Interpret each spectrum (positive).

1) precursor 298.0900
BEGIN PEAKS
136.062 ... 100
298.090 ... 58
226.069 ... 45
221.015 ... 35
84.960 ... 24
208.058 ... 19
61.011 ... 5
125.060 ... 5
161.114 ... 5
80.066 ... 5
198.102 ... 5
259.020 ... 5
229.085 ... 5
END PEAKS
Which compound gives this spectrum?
By mass alone: 136.062 C5H6N5+, 125.060 C7H9O2+.

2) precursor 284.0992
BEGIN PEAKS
152.057 ... 100 = C5H6N5O+
164.921 ... 3
153.060 ... 2
223.045 ... 2
END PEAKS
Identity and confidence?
Likely formula C10H13N5O5 ([M+H]+, ion C10H14N5O5+).
Possible structures for C10H13N5O5 [M+H]+ (probability): Guanosine, Nc1nc2c(ncn2C2OC(CO)C(O)C2O)c(=O)[nH]1: 0.36; Crotonoside, Nc1nc(O)nc2c1ncn2C1OC(CO)C(O)C1O: 0.06; not listed: 0.58

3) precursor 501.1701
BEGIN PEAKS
429.148 ... 100 = C16H26N2NaO10+
501.170 ... 82
226.069 ... 54 = C8H13NNaO5+
298.090 ... 51 = C11H17NNaO7+
244.080 ... 16 = C8H15NNaO6+
223.056 ... 15 = C6H11N2O7+
208.059 ... 7 = C8H11NNaO4+
411.137 ... 5
351.116 ... 5 = C14H20N2NaO7+
138.055 ... 5 = C7H8NO2+
430.151 ... 4
223.068 ... 4
499.166 ... 3
81.988 ... 3
419.858 ... 3
290.053 ... 3
149.057 ... 3
167.018 ... 3
60.969 ... 3
130.875 ... 3
140.934 ... 3
50.001 ... 3
160.085 ... 3
END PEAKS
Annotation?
Likely (NAG)(anNAM)-None, CC(=O)NC1C(OC2C3COC(O3)C(NC(C)=O)C2OC(C)C(=O)O)OC(CO)C(O)C1O (C19H30N2O12, [M+Na]+).
Possible structures for C19H30N2O12 [M+Na]+ (probability): (NAG)(anNAM)-None, CC(=O)NC1C(OC2C3COC(O3)C(NC(C)=O)C2OC(C)C(=O)O)OC(CO)C(O)C1O: 0.76; not listed: 0.24

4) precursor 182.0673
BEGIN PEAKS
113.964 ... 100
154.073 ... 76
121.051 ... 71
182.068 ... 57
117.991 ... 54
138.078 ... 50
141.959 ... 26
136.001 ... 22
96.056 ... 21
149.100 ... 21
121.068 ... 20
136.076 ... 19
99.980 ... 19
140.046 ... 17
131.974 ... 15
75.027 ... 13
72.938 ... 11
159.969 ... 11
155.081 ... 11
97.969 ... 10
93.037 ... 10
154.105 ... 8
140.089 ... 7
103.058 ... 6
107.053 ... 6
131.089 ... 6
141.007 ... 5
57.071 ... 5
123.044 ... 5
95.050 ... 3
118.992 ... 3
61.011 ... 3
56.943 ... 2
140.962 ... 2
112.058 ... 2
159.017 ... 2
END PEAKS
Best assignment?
Ion formula probably C6H8N5O2+. Another ion of the same compound would help confirm this. Much of the strong signal is not assigned to this ion.

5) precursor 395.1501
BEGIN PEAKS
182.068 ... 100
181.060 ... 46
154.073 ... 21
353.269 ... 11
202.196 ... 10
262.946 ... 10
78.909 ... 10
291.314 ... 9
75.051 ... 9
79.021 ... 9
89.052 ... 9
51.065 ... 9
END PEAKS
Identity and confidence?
Not annotated.

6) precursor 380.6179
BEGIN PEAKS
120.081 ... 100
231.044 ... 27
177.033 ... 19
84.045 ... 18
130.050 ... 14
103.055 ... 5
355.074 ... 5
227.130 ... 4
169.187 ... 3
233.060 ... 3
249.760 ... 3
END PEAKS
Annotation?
By mass alone: 130.050 C5H8NO3+, 120.081 C8H10N+, 103.055 C8H7+, 84.045 C4H6NO+.

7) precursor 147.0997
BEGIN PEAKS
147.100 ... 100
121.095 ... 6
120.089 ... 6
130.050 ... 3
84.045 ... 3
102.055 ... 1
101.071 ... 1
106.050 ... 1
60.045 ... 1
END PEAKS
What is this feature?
Mass differences fit HCN to 120.089. By mass alone: 102.055 C4H8NO2+, 101.071 C4H9N2O+.

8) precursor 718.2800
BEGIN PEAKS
313.141 ... 100 = C14H21N2O6+
194.104 ... 11
180.088 ... 9
331.151 ... 7 = C14H23N2O7+
220.233 ... 5
314.144 ... 3
END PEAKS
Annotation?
Tentatively 5-methyltetrahydropteroyltri-glutamic acid, CN1c2c(nc(N)[nH]c2=O)NCC1CNc1ccc(C(=O)NC(CCC(=O)NC(CCC(=O)NC(CCC(=O)O)C(=O)O)C(=O)O)C(=O)O)cc1 (C30H39N9O12, [M+H]+). Class: Carboxylic acids and derivatives.
Possible structures for C30H39N9O12 [M+H]+ (probability): 5-methyltetrahydropteroyltri-glutamic acid, CN1c2c(nc(N)[nH]c2=O)NCC1CNc1ccc(C(=O)NC(CCC(=O)NC(CCC(=O)NC(CCC(=O)O)C(=O)O)C(=O)O)C(=O)O)cc1: 0.60; not listed: 0.40

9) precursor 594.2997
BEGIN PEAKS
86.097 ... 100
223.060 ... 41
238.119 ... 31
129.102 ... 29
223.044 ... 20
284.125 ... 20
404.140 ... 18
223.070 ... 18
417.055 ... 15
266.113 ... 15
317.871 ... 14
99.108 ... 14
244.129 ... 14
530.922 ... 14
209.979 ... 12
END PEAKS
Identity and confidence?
By mass alone: 129.102 C6H13N2O+, 86.097 C5H12N+.

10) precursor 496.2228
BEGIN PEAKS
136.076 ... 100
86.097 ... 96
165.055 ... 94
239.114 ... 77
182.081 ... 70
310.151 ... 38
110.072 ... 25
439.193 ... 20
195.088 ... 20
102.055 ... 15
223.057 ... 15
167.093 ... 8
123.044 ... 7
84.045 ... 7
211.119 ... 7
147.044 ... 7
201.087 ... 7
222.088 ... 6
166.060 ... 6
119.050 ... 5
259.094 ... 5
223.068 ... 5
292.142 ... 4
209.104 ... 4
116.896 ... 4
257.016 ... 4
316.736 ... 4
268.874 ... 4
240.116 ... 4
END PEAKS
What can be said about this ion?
By mass alone: 136.076 C8H10NO+, 123.044 C7H7O2+, 110.072 C5H8N3+, 102.055 C4H8NO2+, 86.097 C5H12N+, 84.045 C4H6NO+.

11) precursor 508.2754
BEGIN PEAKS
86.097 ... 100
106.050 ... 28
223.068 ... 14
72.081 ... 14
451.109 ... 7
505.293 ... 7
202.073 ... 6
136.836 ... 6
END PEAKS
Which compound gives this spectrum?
By mass alone: 106.050 C3H8NO3+, 86.097 C5H12N+, 72.081 C4H10N+.

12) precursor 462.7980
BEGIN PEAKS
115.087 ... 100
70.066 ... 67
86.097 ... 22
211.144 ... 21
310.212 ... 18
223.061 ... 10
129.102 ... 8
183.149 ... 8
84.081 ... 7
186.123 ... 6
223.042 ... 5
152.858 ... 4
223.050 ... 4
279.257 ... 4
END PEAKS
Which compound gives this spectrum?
By mass alone: 129.102 C6H13N2O+, 115.087 C5H11N2O+, 86.097 C5H12N+, 84.081 C5H10N+, 70.066 C4H8N+.

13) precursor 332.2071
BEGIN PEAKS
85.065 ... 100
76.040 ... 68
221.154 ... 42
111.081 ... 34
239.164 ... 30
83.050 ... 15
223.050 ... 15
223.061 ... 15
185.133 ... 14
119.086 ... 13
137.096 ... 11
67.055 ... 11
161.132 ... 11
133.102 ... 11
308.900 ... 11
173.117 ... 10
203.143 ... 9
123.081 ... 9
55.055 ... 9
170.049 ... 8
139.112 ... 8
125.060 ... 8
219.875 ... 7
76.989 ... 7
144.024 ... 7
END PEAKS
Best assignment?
Tentative formulas, best first: C16H30NO6+ (77% of fragment height). Assuming C16H30NO6+: assigned ions: 239.164 C14H23O3+, 221.154 C14H21O2+, 203.143 C14H19O+, 185.133 C14H17+, 173.117 C9H17O3+, 161.132 C12H17+, 139.112 C9H15O+, 137.096 C9H13O+, 133.102 C10H13+, 125.060 C7H9O2+, 123.081 C8H11O+, 119.086 C9H11+, 111.081 C7H11O+, 85.065 C5H9O+, 83.050 C5H7O+, 76.040 C2H6NO2+, 67.055 C5H7+, 55.055 C4H7+.

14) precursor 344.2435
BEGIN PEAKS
76.040 ... 100 = C2H6NO2+
251.201 ... 58 = C16H27O2+
95.086 ... 48 = C7H11+
109.102 ... 43 = C8H13+
223.062 ... 21
223.073 ... 19
81.071 ... 19 = C6H9+
233.190 ... 14 = C16H25O+
67.055 ... 12 = C5H7+
135.117 ... 11 = C10H15+
215.180 ... 9 = C16H23+
303.082 ... 9
230.841 ... 8
289.121 ... 8
180.111 ... 8
237.255 ... 8
END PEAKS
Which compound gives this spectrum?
Likely formula C18H33NO5 ([M+H]+, ion C18H34NO5+). Class: Carboxylic acids and derivatives.
Possible structures for C18H33NO5 [M+H]+ (probability): O=C(O)CNC(=O)CCCCCCCCC(=O)CCCCCCO (in silico): 0.07; 16-(carboxymethylamino)-16-oxohexadecanoic acid, O=C(O)CCCCCCCCCCCCCCC(=O)NCC(=O)O (in silico): 0.06; not listed: 0.87

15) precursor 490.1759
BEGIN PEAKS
337.024 ... 100 = C11H15O8P2+
393.086 ... 68 = C15H23O8P2+
83.050 ... 9 = C5H7O+
57.071 ... 8 = C4H9+
338.027 ... 4
394.091 ... 4
175.016 ... 2
163.015 ... 2
260.992 ... 2
END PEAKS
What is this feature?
Ion formula probably C21H34NO8P2+. Another ion of the same compound would help confirm this.

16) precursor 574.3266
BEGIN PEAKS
313.274 ... 100 = C19H37O3+
95.086 ... 38 = C7H11+
71.086 ... 36 = C5H11+
85.102 ... 33 = C6H13+
57.071 ... 28 = C4H9+
109.102 ... 26 = C8H13+
239.237 ... 26 = C16H31O+
83.086 ... 19 = C6H11+
223.074 ... 14
123.117 ... 11 = C9H15+
81.071 ... 10 = C6H9+
223.062 ... 9 = C11H11O5+
257.247 ... 8
137.133 ... 6 = C10H17+
97.102 ... 6 = C7H13+
69.071 ... 6 = C5H9+
100.979 ... 5
318.089 ... 5
314.277 ... 5
503.864 ... 5
452.758 ... 5
191.001 ... 5 = C6H7O5S+
341.974 ... 4
489.032 ... 4
139.149 ... 4 = C10H19+
221.226 ... 4 = C16H29+
85.009 ... 4
160.091 ... 4
100.052 ... 4
END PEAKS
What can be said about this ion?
Tentatively the lipid SQMG 16:0 (C25H48O11S, [M+NH4]+).
